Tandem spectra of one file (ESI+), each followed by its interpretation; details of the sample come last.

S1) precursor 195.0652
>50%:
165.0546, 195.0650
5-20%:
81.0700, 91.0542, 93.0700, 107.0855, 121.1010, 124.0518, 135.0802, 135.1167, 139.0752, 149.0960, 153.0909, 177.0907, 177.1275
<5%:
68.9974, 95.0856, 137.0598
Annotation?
Likely formula C10H10O4 ([M+H]+, ion C10H11O4+). (p = 0.82). tR 3.4 min.
Structure candidates for C10H10O4 [M+H]+, most likely first: 2-(3,4-dimethoxyphenyl)-2-oxoacetaldehyde, COc1ccc(C(=O)C=O)cc1OC (0.07); 2-(2,4-dimethoxyphenyl)-2-oxoacetaldehyde, COc1ccc(C(=O)C=O)c(OC)c1 (0.04); other (0.89)
Peak assignments: 68.9974 C3HO2+; 81.0700 C6H9+; 91.0542 C7H7+; 93.0700 C7H9+; 95.0856 C7H11+ loss of C3O4; 107.0855 C8H11+ loss of C2O4; 124.0518 C7H8O2+•; 137.0598 C8H9O2+ loss of C2H2O2; 139.0752 C8H11O2+ loss of C2O2; 165.0546 C9H9O3+ loss of CH2O; 195.0650 precursor

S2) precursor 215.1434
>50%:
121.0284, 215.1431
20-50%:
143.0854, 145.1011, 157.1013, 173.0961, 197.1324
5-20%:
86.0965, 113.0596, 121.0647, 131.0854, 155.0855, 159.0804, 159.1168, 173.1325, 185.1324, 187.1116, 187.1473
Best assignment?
Precursor loses H2O to 197.1324, CO to 187.1473, C3H6 to 173.0961, C4H8 to 159.0804. By mass alone: 173.1325 C13H17+, 157.1013 C12H13+, 155.0855 C12H11+, 143.0854 C11H11+, 121.0647 C8H9O+. tR 3.4 min.

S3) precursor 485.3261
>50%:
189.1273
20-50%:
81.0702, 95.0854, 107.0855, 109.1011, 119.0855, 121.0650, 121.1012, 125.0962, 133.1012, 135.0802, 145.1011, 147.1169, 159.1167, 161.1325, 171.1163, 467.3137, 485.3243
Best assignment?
By mass alone: 171.1163 C13H15+, 135.0802 C9H11O+, 125.0962 C8H13O+, 121.0650 C8H9O+, 119.0855 C9H11+, 109.1011 C8H13+, 107.0855 C8H11+, 95.0854 C7H11+, 81.0702 C6H9+. tR 3.5 min.

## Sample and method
Source given for the study: environmental samples
MS platform: Q Exactive
Method: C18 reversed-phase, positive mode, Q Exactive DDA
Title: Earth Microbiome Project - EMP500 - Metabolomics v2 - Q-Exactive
